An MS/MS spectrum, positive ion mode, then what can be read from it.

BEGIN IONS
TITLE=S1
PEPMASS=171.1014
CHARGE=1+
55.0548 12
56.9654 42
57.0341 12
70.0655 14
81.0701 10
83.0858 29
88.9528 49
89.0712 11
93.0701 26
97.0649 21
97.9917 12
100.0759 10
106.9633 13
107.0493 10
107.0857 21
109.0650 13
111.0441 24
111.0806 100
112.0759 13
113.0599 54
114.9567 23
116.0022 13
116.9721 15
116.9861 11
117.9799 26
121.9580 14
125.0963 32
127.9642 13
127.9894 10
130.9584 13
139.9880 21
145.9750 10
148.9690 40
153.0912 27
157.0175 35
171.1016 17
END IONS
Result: Losses from the precursor: H2O to 153.0912, CH2O2 to 125.0963, C2H4O2 to 111.0806, CH2O2 + H2O to 107.0857. Small ions: 112.0759 C6H10NO+, 109.0650 C7H9O+, 107.0857 C8H11+, 100.0759 C5H10NO+, 93.0701 C7H9+, 83.0858 C6H11+, 81.0701 C6H9+, 57.0341 C3H5O+, 55.0548 C4H7+.

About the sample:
MS platform: Q Exactive
Study design: Test data for the MSMS-Chooser workflow, which acquires MS/MS spectra of chemical standards on a Q Exactive and uploads them to GNPS. Runs are plates of individual chemical standards without a biological comparison.
Material: chemical standard
Run type: standard
Method: Q Exactive, positive mode
Project: MSMS-Chooser Methods - Q Exactive
Repository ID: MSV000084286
